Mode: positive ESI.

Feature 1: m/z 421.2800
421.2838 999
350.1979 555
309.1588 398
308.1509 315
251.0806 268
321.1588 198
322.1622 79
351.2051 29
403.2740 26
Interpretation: C27H37N2O2+; most likely C27H36N2O2 as [M+H]+. No structure assigned. Class: Anthracenes. Estimated probability 0.81. RT 2389 s.
Ranked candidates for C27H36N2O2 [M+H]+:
- CCCCCCCCNc1ccc(NCCCCC)c2c1C(=O)c1ccccc1C2=O (in silico), p=0.16
- CCCCC(CC)CNc1ccc(NCCC(C)C)c2c1C(=O)c1ccccc1C2=O, p=0.12
- none of these, p=0.72

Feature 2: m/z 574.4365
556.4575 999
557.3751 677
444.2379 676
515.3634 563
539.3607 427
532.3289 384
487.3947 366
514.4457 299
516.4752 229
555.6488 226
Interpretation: Precursor loses C3H9N to 515.3634. RT 2410 s.

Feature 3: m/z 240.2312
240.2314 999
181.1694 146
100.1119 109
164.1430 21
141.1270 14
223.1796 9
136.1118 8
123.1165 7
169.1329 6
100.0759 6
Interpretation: Main product ions: 141.1270 C9H17O+, 123.1165 C9H15+, 100.1119 C6H14N+, 100.0759 C5H10NO+. Ion formula probably C15H30NO+. RT 2334 s.

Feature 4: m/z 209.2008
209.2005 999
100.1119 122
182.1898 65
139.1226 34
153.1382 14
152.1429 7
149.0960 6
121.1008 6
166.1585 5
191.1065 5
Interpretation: Precursor loses HCN to 182.1898, C4H8 to 153.1382. Fragment formulas: 182.1898 C12H24N+, 153.1382 C9H17N2+, 152.1429 C10H18N+, 139.1226 C8H15N2+, 121.1008 C9H13+, 100.1119 C6H14N+. C13H25N2+; most likely C13H24N2 as [M+H]+. No structure assigned. Estimated probability 0.82. RT 2367 s.

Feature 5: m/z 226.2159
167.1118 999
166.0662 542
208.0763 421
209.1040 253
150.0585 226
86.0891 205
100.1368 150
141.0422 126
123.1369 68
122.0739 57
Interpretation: Ion formula probably C14H28NO+. A better scan would help confirm this. Some main peaks are unassigned, so the spectrum may be mixed. RT 2391 s.

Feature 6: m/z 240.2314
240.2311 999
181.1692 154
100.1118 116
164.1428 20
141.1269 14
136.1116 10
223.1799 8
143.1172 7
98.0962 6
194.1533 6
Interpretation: Ion formula probably C15H30NO+. RT 2394 s.

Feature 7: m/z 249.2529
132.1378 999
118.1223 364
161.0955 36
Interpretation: Fragments with one fitting formula: 132.1378 C7H18NO+, 118.1223 C6H16NO+. RT 2411 s.

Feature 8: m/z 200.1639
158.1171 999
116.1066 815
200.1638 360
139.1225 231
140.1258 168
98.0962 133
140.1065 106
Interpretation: Precursor loses C3H6 to 158.1171. Fragment formulas: 158.1171 C8H16NO2+, 140.1065 C8H14NO+, 116.1066 C6H14NO+, 98.0962 C6H12N+. C11H22NO2+; most likely C11H21NO2 as [M+H]+. No structure assigned. Estimated probability 0.74. RT 2383 s.

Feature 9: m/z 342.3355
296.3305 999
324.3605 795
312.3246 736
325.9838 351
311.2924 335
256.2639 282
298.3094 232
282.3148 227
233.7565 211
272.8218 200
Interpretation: Precursor loses CH2O to 312.3246, CH2O2 to 296.3305, C2H4O2 to 282.3148. Ion formula probably C21H44NO2+. A better scan would help confirm this. Estimated probability 0.83. RT 2381 s.

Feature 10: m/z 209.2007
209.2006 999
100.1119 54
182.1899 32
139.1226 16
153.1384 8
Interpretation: Precursor loses HCN to 182.1899, C4H8 to 153.1384. C13H25N2+; most likely C13H24N2 as [M+H]+. No structure assigned. Estimated probability 0.82. RT 2449 s.

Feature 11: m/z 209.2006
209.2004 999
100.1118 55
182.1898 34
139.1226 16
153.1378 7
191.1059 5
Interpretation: Precursor loses HCN to 182.1898, C4H8 to 153.1378. Fragment formulas: 182.1898 C12H24N+, 153.1378 C9H17N2+, 139.1226 C8H15N2+, 100.1118 C6H14N+. C13H25N2+; most likely C13H24N2 as [M+H]+. No structure assigned. Estimated probability 0.82. RT 2301 s.

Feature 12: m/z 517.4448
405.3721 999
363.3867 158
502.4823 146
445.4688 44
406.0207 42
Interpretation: Formula candidates: C30H61O6+ (score 0.29, explains 40%). RT 2432 s.

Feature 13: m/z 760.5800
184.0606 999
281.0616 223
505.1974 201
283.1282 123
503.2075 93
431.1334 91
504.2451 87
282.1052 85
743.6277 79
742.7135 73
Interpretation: A weak lead: PC 34:1, C42H82NO8P, [M+H]+. A better scan would help confirm this. Estimated probability 0.57. RT 2443 s.

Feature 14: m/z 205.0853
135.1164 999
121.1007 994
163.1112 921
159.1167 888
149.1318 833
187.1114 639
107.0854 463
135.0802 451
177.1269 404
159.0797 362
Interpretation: Precursor loses CH2O2 to 159.0797. Ion formula probably C12H13O3+. A better scan would help confirm this. RT 2419 s.

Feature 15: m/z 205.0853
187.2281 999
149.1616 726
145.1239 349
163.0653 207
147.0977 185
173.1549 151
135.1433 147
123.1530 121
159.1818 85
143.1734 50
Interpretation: Ion formula probably C12H13O3+. A better scan would help confirm this. Some main peaks are unassigned, so the spectrum may be mixed. RT 2282 s.

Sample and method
Organism or sample type: Homo sapiens
Instrument: LTQ Orbitrap Velos
This injection: material: primary lung fibroblasts; time: 0 h; treatment: icMERS-CoV infection; method: lipidomics LC-MS/MS, HSST3 column, positive mode
Data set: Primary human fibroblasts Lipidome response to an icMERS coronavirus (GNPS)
